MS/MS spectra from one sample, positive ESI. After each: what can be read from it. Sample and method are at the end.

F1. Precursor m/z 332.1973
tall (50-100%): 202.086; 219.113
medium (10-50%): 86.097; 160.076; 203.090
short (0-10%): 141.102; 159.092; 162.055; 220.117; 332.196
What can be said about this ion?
Tentatively COC(=O)C(Cc1c[nH]c2ccccc12)NC(=O)C(N)CC(C)C or a related isomer (C18H25N3O3, [M+H]+). Confidence 0.60. RT = 180 s.
Possible structures for C18H25N3O3 [M+H]+ (probability): COC(=O)C(Cc1c[nH]c2ccccc12)NC(=O)C(N)CC(C)C 0.60; CCC(C)C(N)C(=O)NC(Cc1c[nH]c2ccccc12)C(=O)OC 0.18; something else 0.22
Assigned peaks: 332.196 C18H26N3O3+ (precursor); 219.113 C12H15N2O2+; 202.086 C12H12NO2+; 162.055 C9H8NO2+; 160.076 C10H10NO+; 159.092 C10H11N2+; 141.102 C7H13N2O+; 86.097 C5H12N+

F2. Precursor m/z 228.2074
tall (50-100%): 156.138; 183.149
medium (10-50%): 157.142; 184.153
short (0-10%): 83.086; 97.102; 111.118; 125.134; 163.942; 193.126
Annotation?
Tentative composition C12H26N3O+. A better scan would help confirm this. Confidence 0.84. RT = 173 s.
Assigned peaks: 183.149 C10H19N2O+ loss of C2H7N; 156.138 C9H18NO+ loss of C3H8N2; 83.086 C6H11+

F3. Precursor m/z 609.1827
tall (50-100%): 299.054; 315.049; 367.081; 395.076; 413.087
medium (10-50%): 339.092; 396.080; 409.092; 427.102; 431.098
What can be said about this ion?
Ion formula C28H33O15+; adduct and structure open. Class: Flavonoids. Confidence 0.99. RT = 180 s.
Assigned peaks: 431.098 C21H19O10+; 427.102 C22H19O9+; 413.087 C21H17O9+; 367.081 C20H15O7+; 339.092 C12H19O11+; 315.049 C16H11O7+; 299.054 C16H11O6+

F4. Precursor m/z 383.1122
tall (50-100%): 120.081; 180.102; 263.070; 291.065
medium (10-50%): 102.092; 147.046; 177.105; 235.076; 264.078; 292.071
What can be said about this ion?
Low-mass fragments fit 120.081 C8H10N+. No confident formula. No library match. RT = 185 s

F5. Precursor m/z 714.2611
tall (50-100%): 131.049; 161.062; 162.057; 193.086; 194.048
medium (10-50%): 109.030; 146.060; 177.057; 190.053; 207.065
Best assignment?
No confident formula. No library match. RT = 184 s

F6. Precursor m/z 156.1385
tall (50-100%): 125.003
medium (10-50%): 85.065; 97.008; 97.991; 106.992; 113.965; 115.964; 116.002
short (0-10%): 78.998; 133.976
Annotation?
Ion formula C9H18NO+; adduct and structure open. Possibly formed in the source. Some main peaks are unassigned, so the spectrum may be mixed. RT = 173 s

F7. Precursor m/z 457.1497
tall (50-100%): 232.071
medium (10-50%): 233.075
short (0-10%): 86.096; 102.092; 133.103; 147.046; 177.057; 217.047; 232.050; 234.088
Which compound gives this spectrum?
Likely formula C22H26O9 ([M+Na]+, ion C22H26NaO9+). A better scan would help confirm this. Confidence 0.71. RT = 179 s.
Possible structures for C22H26O9 [M+Na]+ (probability): COc1cc(C(=O)C(CO)Oc2c(OC)cc(C=CCO)cc2OC)cc(OC)c1O (in silico) 0.09; COc1cc(C(O)C(CO)Oc2c(OC)cc(C=CCO)cc2OC)cc2c1OCO2 (in silico) 0.04; something else 0.87
Assigned peaks: 232.071 C11H13NaO4+•; 217.047 C10H10NaO4+

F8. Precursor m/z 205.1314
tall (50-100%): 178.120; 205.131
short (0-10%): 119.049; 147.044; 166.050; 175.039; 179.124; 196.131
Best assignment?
Tentative composition C10H18N2NaO+. Confidence 0.64. RT = 173 s.
Assigned peaks: 205.131 C10H18N2NaO+ (precursor); 178.120 C9H17NNaO+ loss of HCN

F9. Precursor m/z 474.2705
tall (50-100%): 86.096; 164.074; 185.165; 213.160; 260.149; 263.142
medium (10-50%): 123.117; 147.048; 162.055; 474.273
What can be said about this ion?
Ion formula C23H40NO9+; adduct and structure open. A better scan would help confirm this. Some main peaks are unassigned, so the spectrum may be mixed. RT = 174 s

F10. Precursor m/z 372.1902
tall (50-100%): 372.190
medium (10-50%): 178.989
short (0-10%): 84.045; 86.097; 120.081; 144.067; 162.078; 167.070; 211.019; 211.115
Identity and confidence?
Low-mass fragments fit 120.081 C8H10N+, 86.097 C5H12N+, 84.045 C4H6NO+. No confident formula. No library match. RT = 178 s

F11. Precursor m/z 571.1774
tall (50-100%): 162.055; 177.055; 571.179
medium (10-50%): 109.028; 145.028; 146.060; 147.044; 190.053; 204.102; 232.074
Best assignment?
No confident formula. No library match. RT = 173 s

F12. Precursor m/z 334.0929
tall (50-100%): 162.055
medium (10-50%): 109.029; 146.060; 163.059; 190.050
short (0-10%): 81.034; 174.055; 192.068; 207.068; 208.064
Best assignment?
Tentative composition C16H16NO7+. Confidence 0.64. RT = 175 s.
Assigned peaks: 190.050 C10H8NO3+; 174.055 C10H8NO2+; 162.055 C9H8NO2+; 146.060 C9H8NO+; 109.029 C6H5O2+; 81.034 C5H5O+

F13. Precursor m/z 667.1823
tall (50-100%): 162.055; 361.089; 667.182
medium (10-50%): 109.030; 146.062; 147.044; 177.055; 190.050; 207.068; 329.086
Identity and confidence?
No confident formula. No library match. RT = 179 s

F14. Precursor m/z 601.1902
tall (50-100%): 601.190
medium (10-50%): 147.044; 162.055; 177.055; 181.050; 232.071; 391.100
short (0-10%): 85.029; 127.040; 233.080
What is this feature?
Low-mass fragments fit 85.029 C4H5O2+. No confident formula. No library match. RT = 170 s

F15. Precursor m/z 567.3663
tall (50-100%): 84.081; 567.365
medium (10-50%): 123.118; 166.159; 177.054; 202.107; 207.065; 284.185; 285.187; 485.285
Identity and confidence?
The ion at 284.185 would be the monomer if this is a proton-bound dimer. Low-mass fragments fit 166.159 C11H20N+, 84.081 C5H10N+. No confident formula. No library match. RT = 180 s

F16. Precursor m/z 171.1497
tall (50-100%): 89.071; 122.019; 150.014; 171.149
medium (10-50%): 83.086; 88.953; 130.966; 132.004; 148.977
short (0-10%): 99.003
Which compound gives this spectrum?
Tentative composition C9H19N2O+. This spectrum alone may not be enough to confirm it. Some main peaks are unassigned, so the spectrum may be mixed. RT = 180 s

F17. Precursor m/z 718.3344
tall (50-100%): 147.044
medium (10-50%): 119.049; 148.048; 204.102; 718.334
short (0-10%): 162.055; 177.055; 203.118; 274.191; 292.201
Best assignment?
Formula candidates: C40H52N3O5S2+ (score 0.32, explains 100%). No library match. RT = 179 s

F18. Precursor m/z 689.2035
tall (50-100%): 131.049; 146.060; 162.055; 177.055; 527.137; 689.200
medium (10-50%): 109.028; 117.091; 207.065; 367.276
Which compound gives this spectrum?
No confident formula. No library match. RT = 186 s

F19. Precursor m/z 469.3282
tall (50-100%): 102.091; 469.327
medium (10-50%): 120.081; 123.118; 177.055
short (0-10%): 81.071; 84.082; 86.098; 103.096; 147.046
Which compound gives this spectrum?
Low-mass fragments fit 120.081 C8H10N+, 102.091 C5H12NO+, 81.071 C6H9+. No confident formula. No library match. RT = 174 s

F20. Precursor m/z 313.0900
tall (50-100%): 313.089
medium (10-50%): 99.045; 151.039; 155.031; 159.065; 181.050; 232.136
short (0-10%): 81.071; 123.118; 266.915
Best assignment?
Likely formula C12H18O8 ([M+Na]+, ion C12H18NaO8+). A better scan would help confirm this. Confidence 0.91. RT = 183 s.
Possible structures for C12H18O8 [M+Na]+ (probability): COC(=O)CCC(=O)OCCOC(=O)CCC(=O)OC 0.15; 2,3-diacetyloxypropyl 2-acetyloxypropanoate, CC(=O)OCC(COC(=O)C(C)OC(C)=O)OC(C)=O 0.06; 2-(2-acetyloxypropanoyloxy)ethyl 2-acetyloxypropanoate, CC(=O)OC(C)C(=O)OCCOC(=O)C(C)OC(C)=O 0.05; something else 0.74
Assigned peaks: 313.089 C12H18NaO8+ (precursor); 181.050 C9H9O4+; 159.065 C7H11O4+; 155.031 C5H8NaO4+; 151.039 C8H7O3+; 99.045 C5H7O2+; 81.071 C6H9+

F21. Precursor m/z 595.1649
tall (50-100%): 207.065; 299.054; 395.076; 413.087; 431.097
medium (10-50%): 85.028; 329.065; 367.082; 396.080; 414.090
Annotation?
Ion formula C27H31O15+; adduct and structure open. A better scan would help confirm this. Confidence 0.95. RT = 171 s.
Assigned peaks: 431.097 C21H19O10+; 413.087 C21H17O9+; 367.082 C20H15O7+; 329.065 C17H13O7+; 299.054 C16H11O6+; 207.065 C11H11O4+; 85.028 C4H5O2+

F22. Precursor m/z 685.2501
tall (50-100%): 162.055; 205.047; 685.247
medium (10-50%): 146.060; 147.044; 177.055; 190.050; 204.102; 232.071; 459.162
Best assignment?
No confident formula. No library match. RT = 177 s

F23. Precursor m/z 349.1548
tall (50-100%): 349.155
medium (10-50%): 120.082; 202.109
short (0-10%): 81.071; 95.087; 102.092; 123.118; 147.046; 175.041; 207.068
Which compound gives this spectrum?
Tentative composition C21H21N2O3+. This ion alone may not settle the call. Confidence 0.63. RT = 181 s.
Assigned peaks: 349.155 C21H21N2O3+ (precursor); 207.068 C14H9NO+•; 202.109 C12H14N2O+•; 102.092 C5H12NO+; 95.087 C7H11+; 81.071 C6H9+

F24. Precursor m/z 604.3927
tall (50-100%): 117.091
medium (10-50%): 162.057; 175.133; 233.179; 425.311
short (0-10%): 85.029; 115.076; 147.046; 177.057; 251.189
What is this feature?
Likely formula C27H54O13 ([M+NH4]+, ion C27H58NO13+). Confidence 0.75. RT = 184 s.
Assigned peaks: 425.311 C21H45O8+; 233.179 C15H23NO+•; 175.133 C9H19O3+; 117.091 C6H13O2+; 115.076 C6H11O2+; 85.029 C4H5O2+

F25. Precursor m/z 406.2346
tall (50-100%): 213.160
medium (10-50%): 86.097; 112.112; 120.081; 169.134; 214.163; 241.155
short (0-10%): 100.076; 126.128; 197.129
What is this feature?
Tentative composition C21H32N3O5+. Confidence 0.71. RT = 176 s.
Assigned peaks: 241.155 C12H21N2O3+; 213.160 C11H21N2O2+; 197.129 C10H17N2O2+; 169.134 C9H17N2O+; 126.128 C8H16N+; 120.081 C8H10N+; 112.112 C7H14N+; 100.076 C5H10NO+; 86.097 C5H12N+

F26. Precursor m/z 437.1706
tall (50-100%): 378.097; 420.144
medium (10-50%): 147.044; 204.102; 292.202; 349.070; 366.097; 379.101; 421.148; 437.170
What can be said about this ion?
Neutral losses: NH3 to 420.144, C3H9N to 378.097. Formula candidates: C24H25N2O6+ (score 0.90, explains 72%). Under C24H25N2O6+: peaks explained: 420.144 C24H22NO6+, 378.097 C21H16NO6+, 366.097 C20H16NO6+, 349.070 C20H13O6+, 204.102 C12H14NO2+, 147.044 C9H7O2+. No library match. RT = 173 s

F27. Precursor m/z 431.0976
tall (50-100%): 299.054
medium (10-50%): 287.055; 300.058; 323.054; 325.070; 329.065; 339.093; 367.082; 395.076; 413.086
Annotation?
Neutral losses: H2O to 413.086, 2 H2O to 395.076, CH2O2 + H2O to 367.082, C5H8O4 to 299.054. Formula candidates: C15H20N4O9P+ (score 0.18, explains 94%). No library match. RT = 174 s

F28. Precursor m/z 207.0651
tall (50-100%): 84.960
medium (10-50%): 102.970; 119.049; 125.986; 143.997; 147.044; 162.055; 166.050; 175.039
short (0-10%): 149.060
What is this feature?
Likely calcium adduct ion: CaC5H15N2O4+. Confidence 0.87. RT = 169 s

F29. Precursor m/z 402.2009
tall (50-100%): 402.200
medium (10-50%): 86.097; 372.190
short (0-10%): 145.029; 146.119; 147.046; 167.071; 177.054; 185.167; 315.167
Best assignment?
Likely formula C19H29N3O5 ([M+Na]+, ion C19H29N3NaO5+). This ion alone may not settle the call. Confidence 0.88. RT = 175 s.
Assigned peaks: 402.200 C19H29N3NaO5+ (precursor); 372.190 C18H27N3NaO4+ loss of CH2O; 315.167 C16H24N2NaO3+ loss of C3H5NO2; 177.054 C10H9O3+; 167.071 C10H10NNa+•; 145.029 C9H5O2+; 86.097 C5H12N+

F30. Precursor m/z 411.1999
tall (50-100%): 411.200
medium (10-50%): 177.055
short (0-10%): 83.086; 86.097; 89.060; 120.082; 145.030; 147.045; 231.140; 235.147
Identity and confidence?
Low-mass fragments fit 89.060 C4H9O2+, 86.097 C5H12N+, 83.086 C6H11+. No confident formula. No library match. RT = 184 s

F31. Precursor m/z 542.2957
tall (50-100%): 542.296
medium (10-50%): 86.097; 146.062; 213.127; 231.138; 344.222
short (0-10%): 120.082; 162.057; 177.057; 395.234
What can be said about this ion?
Low-mass fragments fit 86.097 C5H12N+. No confident formula. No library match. RT = 181 s

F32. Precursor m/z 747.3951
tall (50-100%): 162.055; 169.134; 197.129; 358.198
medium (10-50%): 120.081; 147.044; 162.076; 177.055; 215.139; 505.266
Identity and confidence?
Low-mass fragments fit 120.081 C8H10N+. No confident formula. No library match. RT = 177 s

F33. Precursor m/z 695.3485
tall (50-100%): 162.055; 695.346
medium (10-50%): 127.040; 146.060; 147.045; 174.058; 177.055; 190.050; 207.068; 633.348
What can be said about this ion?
No confident formula. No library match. RT = 185 s

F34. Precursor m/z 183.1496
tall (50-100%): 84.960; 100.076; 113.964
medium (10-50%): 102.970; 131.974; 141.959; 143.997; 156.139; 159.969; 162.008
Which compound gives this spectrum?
Ion formula C10H19N2O+; adduct and structure open. A better scan would help confirm this. Some main peaks are unassigned, so the spectrum may be mixed. RT = 178 s

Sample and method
Organism: Zea mays with Bacillus subtilis
Acquired on: Q-Exactive
Preparation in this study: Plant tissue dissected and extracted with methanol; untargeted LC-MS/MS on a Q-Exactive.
Extract: methanol
Material: corn plant tissue
Treatment: Bacillus subtilis inoculation
Study: Corn-Bacillus Interaction V
